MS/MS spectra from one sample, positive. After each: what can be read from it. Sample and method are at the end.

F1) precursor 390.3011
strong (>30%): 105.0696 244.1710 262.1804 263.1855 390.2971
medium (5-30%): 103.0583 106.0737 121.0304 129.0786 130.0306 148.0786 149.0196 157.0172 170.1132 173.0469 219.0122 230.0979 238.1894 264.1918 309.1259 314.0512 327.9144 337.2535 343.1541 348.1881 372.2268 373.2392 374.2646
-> Ion formula probably C24H40NO3+. (p = 0.55). Retention 274 s.
Annotated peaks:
  m/z 105.0696 C8H9+
  m/z 121.0304 C7H5O2+
  m/z 244.1710 C16H22NO+
  m/z 262.1804 C16H24NO2+
  m/z 337.2535 C24H33O+
  m/z 390.2971 C24H40NO3+ precursor

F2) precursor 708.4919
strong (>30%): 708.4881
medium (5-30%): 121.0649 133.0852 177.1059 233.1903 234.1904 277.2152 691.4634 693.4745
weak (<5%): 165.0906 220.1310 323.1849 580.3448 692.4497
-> Ion C36H70NO12+, likely [M+NH4]+ of C36H66O12; structure open. (p = 0.77). Retention 405 s.
Annotated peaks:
  m/z 121.0649 C8H9O+
  m/z 133.0852 C6H13O3+
  m/z 165.0906 C10H13O2+
  m/z 233.1903 C16H25O+
  m/z 277.2152 C18H29O2+
  m/z 323.1849 C18H27O5+
  m/z 691.4634 C36H67O12+
  m/z 708.4881 C36H70NO12+ precursor
Structure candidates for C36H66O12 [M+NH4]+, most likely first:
  48% CCCCCCCCc1ccc(OCCOCCOCCOCCOCCOCCOCCOCCOCCOCCOCCO)cc1
  16% Octoxynol-11, CC(C)(C)CC(C)(C)c1ccc(OCCOCCOCCOCCOCCOCCOCCOCCOCCOCCOCCO)cc1
  36% other

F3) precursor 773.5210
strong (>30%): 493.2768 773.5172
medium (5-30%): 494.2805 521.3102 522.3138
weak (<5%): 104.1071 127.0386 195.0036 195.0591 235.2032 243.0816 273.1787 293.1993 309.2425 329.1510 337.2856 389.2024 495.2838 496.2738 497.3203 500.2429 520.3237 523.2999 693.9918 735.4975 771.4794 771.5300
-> Likely siloxane background ion. This scan alone may not settle the call. (p = 0.88). Retention 743 s.

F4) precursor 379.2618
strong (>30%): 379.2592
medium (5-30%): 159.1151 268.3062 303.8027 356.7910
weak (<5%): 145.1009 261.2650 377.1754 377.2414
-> Ion formula probably C24H36NaO2+. This ion alone may not settle the call. Retention 660 s.

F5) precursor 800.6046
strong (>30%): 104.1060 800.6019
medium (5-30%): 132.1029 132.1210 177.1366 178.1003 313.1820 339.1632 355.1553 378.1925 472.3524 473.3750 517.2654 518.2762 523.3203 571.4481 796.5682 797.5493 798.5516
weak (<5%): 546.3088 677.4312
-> Ion formula probably C48H82NO8+. Retention 759 s.
Annotated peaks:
  m/z 104.1060 C5H14NO+
  m/z 132.1029 C6H14NO2+
  m/z 313.1820 C20H25O3+
  m/z 355.1553 C21H23O5+
  m/z 378.1925 C20H28NO6+
  m/z 518.2762 C28H40NO8+
  m/z 546.3088 C30H44NO8+
  m/z 800.6019 C48H82NO8+ precursor

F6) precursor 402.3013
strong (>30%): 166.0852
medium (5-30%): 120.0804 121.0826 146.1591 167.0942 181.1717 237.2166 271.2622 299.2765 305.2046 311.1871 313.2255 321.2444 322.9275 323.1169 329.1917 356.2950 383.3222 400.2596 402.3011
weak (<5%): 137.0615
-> Probably FA 16:1 amide of phenylalanine, C25H39NO3, as [M+H]+. (p = 0.75). Retention 557 s.
Annotated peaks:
  m/z 120.0804 C8H10N+
  m/z 137.0615 C8H9O2+
  m/z 166.0852 C9H12NO2+
  m/z 271.2622 C17H35O2+
  m/z 299.2765 C22H35+
  m/z 321.2444 C20H33O3+
  m/z 356.2950 C24H38NO+
  m/z 402.3011 C25H40NO3+ precursor

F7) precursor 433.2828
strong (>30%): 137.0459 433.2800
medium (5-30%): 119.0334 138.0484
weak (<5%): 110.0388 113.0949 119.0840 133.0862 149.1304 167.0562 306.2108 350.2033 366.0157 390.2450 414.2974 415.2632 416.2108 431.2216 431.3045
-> Ion formula probably C23H37N4O4+. (p = 0.61). Retention 275 s.
Annotated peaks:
  m/z 137.0459 C5H5N4O+
  m/z 433.2800 C23H37N4O4+ precursor

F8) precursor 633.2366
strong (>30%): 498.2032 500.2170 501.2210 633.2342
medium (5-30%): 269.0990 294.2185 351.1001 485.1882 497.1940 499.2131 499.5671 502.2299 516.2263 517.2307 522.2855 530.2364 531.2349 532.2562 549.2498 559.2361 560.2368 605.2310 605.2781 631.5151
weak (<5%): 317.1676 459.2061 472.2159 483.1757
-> Ion formula probably C32H34N8NaO3S+. This scan alone may not settle the call. (p = 0.75). Retention 622 s.
Annotated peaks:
  m/z 559.2361 C30H32N8NaS+
  m/z 633.2342 C32H34N8NaO3S+ precursor
Structure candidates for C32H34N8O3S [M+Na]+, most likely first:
  10% COc1cc2c(cc1Nc1nc(Nc3ccccc3S(=O)(=O)N3CCCC3)c3c(-c4cccnc4)c[nH]c3n1)CN(C)CC2
  90% other

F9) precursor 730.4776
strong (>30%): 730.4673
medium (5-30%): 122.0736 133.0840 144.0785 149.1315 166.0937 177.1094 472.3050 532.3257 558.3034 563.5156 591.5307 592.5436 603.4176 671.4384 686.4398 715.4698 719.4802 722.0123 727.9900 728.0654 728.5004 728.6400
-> Ion formula probably C37H74KNO8P+. This ion alone may not settle the call. Retention 641 s.

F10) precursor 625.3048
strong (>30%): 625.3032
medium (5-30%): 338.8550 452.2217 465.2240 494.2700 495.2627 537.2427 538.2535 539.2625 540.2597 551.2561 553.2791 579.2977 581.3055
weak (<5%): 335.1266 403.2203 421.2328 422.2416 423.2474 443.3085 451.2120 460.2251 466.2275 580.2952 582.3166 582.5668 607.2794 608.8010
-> Ion C36H41N4O6+, likely [M+H]+ of C36H40N4O6; structure open. Retention 452 s.

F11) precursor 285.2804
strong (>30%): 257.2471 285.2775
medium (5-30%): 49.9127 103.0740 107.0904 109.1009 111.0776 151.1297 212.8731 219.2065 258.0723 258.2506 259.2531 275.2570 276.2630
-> Ion C18H37O2+, likely [M+H]+ of C18H36O2; structure open. This scan alone may not settle the call. (p = 0.86). Retention 721 s.
Annotated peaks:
  m/z 103.0740 C5H11O2+
  m/z 109.1009 C8H13+
  m/z 257.2471 C16H33O2+
  m/z 285.2775 C18H37O2+ precursor
Structure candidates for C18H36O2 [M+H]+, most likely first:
  13% ethyl hexadecanoate, CCCCCCCCCCCCCCCC(=O)OCC
  87% other

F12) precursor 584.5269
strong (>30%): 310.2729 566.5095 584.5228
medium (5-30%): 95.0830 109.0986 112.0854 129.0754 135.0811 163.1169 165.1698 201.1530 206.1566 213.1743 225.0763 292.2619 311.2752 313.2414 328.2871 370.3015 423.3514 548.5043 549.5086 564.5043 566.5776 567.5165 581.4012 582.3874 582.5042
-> Ion formula probably C35H70NO5+. (p = 0.67). Retention 733 s.
Annotated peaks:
  m/z 135.0811 C9H11O+
  m/z 292.2619 C19H34NO+
  m/z 310.2729 C19H36NO2+
  m/z 328.2871 C19H38NO3+
  m/z 548.5043 C35H66NO3+
  m/z 566.5095 C35H68NO4+
  m/z 584.5228 C35H70NO5+ precursor

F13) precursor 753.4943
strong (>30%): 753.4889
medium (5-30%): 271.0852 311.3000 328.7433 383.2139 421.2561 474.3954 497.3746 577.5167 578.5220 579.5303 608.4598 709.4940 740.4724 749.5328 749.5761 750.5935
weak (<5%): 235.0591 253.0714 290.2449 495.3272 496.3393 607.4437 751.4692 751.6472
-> Ion formula probably C40H74KO10+. This ion alone may not settle the call. (p = 0.67). Retention 701 s.
Annotated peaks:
  m/z 253.0714 C12H13O6+
  m/z 383.2139 C26H32K+
  m/z 495.3272 C28H47O7+
  m/z 497.3746 C31H54KO2+
  m/z 709.4940 C39H74KO8+
  m/z 753.4889 C40H74KO10+ precursor

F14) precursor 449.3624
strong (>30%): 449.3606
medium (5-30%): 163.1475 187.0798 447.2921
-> Ion formula probably C28H49O4+. Retention 756 s.

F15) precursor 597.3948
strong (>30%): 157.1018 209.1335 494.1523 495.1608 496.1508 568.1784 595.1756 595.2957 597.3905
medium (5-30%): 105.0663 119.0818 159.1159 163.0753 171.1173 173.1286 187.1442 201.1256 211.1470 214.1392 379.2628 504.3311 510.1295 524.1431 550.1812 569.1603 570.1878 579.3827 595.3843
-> Ion formula probably C40H53O4+. Retention 641 s.

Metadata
Source: Cyanobacteria
MS platform: maXis
Preparation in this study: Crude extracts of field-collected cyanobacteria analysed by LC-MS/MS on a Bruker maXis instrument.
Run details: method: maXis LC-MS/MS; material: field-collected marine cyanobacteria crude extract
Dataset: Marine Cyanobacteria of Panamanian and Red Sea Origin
